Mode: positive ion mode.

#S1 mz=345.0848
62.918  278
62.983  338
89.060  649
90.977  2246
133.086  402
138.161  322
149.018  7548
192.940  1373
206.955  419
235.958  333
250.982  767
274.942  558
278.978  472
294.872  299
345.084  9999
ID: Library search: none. Formula: undetermined. Fragments with one fitting formula: 133.086 C6H13O3+, 89.060 C4H9O2+. Observed at 9.4 min.

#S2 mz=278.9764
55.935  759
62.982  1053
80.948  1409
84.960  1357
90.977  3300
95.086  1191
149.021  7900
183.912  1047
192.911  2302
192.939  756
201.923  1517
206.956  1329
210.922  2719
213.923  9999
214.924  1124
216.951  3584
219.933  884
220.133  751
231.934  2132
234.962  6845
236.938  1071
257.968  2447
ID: Likely inorganic or metal-containing ion. Observed at 9.3 min.

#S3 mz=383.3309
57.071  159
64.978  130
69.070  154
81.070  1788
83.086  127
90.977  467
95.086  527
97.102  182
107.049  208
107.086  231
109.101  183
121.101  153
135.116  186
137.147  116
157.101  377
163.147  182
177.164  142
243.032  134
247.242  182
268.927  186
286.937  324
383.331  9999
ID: C27H43O+; most likely C27H42O as [M+H]+. No structure assigned. Likely class: Steroids and steroid derivatives. Observed at 9.3 min.
Peak assignments: 383.331 C27H43O+ precursor; 247.242 C18H31+; 177.164 C13H21+; 163.147 C12H19+; 157.101 C12H13+; 135.116 C10H15+; 121.101 C9H13+; 109.101 C8H13+; 107.086 C8H11+; 107.049 C7H7O+; 97.102 C7H13+; 95.086 C7H11+; 83.086 C6H11+; 81.070 C6H9+; 69.070 C5H9+; 57.071 C4H9+
Possible structures for C27H42O [M+H]+ (probability): 0.42 3,5-cholestadien-7-one, CC(C)CCCC(C)C1CCC2C3C(=O)C=C4C=CCCC4(C)C3CCC12C; 0.17 CC(C)CCCC(C)C1CCC2C3=CC=C4CC(=O)CCC4(C)C3CCC21C; 0.10 CC(C)CCCC(C)C1CCC2C3C(C=O)=C4C=CCCC4(C)C3CCC12C; 0.06 CC(C)CCCC(C)C1CCC2C3CC(=O)C4=CC=CCC4(C)C3CCC12C; 0.25 not listed

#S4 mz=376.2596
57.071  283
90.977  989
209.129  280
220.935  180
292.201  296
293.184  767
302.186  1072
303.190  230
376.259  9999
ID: Tentative composition C21H34N3O3+. This spectrum alone may not be enough to confirm it. Observed at 9.3 min.

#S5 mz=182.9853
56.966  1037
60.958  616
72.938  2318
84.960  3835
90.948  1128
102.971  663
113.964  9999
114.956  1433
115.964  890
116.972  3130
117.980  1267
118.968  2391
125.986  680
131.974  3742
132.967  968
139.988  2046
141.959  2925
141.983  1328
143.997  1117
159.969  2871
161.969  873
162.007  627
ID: Likely inorganic or metal-containing ion. Observed at 9.5 min.

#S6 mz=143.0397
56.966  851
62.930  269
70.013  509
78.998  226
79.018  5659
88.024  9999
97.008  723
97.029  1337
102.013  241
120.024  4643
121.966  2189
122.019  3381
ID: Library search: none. Formula: undetermined. Observed at 9.4 min.

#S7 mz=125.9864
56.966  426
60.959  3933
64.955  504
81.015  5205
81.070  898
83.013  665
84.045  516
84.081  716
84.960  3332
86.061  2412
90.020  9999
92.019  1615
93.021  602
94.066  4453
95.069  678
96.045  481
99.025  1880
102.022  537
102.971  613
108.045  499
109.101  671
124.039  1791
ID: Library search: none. Formula: undetermined. Observed at 9.4 min.

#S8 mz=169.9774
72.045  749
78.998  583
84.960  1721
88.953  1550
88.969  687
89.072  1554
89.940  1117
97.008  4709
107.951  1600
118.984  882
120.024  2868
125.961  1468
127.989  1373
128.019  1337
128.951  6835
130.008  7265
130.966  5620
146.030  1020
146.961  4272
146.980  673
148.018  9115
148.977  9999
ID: Probably not a sample metabolite as such: iron adduct ion, FeC4H6N2O2+. Observed at 9.4 min.

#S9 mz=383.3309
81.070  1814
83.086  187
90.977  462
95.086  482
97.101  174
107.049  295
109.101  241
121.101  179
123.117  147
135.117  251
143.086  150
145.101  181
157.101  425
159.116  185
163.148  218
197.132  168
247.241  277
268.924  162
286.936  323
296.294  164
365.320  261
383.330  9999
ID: C27H43O+; most likely C27H42O as [M+H]+. No structure assigned. Likely class: Steroids and steroid derivatives. Observed at 9.5 min.
Peak assignments: 383.330 C27H43O+ precursor; 365.320 C27H41+ (H2O lost); 197.132 C15H17+; 163.148 C12H19+; 157.101 C12H13+; 145.101 C11H13+; 143.086 C11H11+; 135.117 C10H15+; 123.117 C9H15+; 121.101 C9H13+; 109.101 C8H13+; 107.049 C7H7O+; 97.101 C7H13+; 95.086 C7H11+; 83.086 C6H11+; 81.070 C6H9+
Possible structures (probability): 0.29 3,5-cholestadien-7-one, CC(C)CCCC(C)C1CCC2C3C(=O)C=C4C=CCCC4(C)C3CCC12C as [M+H]+; 0.13 CC(C)CCCC(C)C1CCC2C3=CC=C4CC(=O)CCC4(C)C3CCC21C as [M+H]+; 0.04 7-Oxocholesterol, CC(C)CCCC(C)C1CCC2C3C(=O)C=C4CC(O)CCC4(C)C3CCC12C as [M+H-H2O]+; 0.04 CC(C)CCCC(C)C1CCC2C3C(C=O)=C4C=CCCC4(C)C3CCC12C as [M+H]+; 0.50 not listed

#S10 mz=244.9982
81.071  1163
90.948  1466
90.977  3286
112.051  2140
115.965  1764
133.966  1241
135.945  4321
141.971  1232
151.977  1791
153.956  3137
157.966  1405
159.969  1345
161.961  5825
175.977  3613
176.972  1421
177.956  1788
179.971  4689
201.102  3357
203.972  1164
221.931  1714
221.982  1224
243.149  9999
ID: Likely inorganic or metal-containing ion. Observed at 9.5 min.

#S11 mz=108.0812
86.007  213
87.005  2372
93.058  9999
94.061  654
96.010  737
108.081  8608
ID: [M+H]+ of C7H9N; best candidate, uncertain: N-Methylaniline, CNc1ccccc1. Likely class: Organonitrogen compounds. Observed at 9.5 min.
Peak assignments: 108.081 C7H10N+ precursor; 93.058 C6H7N+•
Possible structures for C7H9N [M+H]+ (probability): 0.58 N-Methylaniline, CNc1ccccc1; 0.42 not listed

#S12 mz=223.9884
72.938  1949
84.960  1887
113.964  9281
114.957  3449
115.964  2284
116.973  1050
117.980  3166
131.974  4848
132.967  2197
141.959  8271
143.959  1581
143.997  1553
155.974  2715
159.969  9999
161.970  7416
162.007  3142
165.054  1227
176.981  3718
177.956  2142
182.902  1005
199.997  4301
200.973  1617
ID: Likely inorganic or metal-containing ion. Observed at 9.5 min.

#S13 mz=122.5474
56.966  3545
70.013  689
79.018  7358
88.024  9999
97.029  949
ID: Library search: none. Formula: undetermined. Observed at 9.4 min.

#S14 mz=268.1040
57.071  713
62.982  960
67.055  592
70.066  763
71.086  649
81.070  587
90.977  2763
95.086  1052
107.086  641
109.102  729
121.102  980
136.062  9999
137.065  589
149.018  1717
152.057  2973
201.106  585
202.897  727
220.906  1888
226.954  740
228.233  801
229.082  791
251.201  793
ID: C10H14N5O4+; most likely C10H13N5O4 as [M+H]+. No structure assigned. Observed at 9.3 min.
Peak assignments: 152.057 C5H6N5O+; 136.062 C5H6N5+; 95.086 C7H11+; 81.070 C6H9+; 71.086 C5H11+; 70.066 C4H8N+; 67.055 C5H7+; 57.071 C4H9+

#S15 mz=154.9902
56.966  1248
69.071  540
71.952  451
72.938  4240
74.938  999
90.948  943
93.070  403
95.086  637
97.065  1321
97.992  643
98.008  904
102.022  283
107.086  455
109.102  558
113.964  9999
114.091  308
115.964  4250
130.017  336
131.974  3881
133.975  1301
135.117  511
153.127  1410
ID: Likely inorganic or metal-containing ion. Observed at 9.3 min.

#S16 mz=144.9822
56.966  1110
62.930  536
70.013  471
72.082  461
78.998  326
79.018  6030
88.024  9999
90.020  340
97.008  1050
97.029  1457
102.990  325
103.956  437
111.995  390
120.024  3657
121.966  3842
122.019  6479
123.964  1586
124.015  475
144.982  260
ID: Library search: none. Formula: undetermined. Observed at 9.5 min.

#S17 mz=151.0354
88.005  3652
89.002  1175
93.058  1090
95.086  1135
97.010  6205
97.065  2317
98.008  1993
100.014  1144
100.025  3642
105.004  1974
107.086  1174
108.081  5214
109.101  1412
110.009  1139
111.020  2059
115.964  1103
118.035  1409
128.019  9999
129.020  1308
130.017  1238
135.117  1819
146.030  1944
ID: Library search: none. Formula: undetermined. Observed at 9.5 min.

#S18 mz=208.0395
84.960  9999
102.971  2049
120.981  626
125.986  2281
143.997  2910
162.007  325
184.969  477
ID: Probably not a sample metabolite as such: calcium adduct ion, CaC7H10N3O2+. Observed at 9.4 min.

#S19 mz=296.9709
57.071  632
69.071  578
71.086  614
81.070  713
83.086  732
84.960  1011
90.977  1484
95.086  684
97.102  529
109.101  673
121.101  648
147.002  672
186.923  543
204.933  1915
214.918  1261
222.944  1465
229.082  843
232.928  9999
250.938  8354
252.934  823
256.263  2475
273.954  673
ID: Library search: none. Formula: undetermined. Fragments with one fitting formula: 95.086 C7H11+, 81.070 C6H9+. Observed at 9.3 min.

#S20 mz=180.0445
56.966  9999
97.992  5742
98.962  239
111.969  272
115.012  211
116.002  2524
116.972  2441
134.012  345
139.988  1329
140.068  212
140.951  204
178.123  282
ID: Probably not a sample metabolite as such: calcium adduct ion, CaC6H10N3O+. Observed at 9.5 min.

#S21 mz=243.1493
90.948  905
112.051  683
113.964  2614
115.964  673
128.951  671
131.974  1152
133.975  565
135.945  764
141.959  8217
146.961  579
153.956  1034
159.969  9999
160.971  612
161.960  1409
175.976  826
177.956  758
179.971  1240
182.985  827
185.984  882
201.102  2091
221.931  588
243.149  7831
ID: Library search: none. Formula: undetermined. Mass differences fit C3H6 to 201.102. Observed at 9.5 min.

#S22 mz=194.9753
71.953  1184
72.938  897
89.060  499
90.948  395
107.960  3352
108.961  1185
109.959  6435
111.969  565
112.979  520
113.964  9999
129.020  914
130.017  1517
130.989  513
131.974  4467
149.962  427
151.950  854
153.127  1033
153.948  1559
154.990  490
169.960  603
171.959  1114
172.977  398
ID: Likely inorganic or metal-containing ion. Observed at 9.4 min.

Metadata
Sample origin: Streptomyces nojiriensis
Mass spectrometer: Q Exactive HF
Study design: Test upload of LC-MS data from Streptomyces nojiriensis, strain JCM3382, with three runs that appear to be replicates.
Strain: JCM3382
Title: Test upload 20210730 test Data set
Accession: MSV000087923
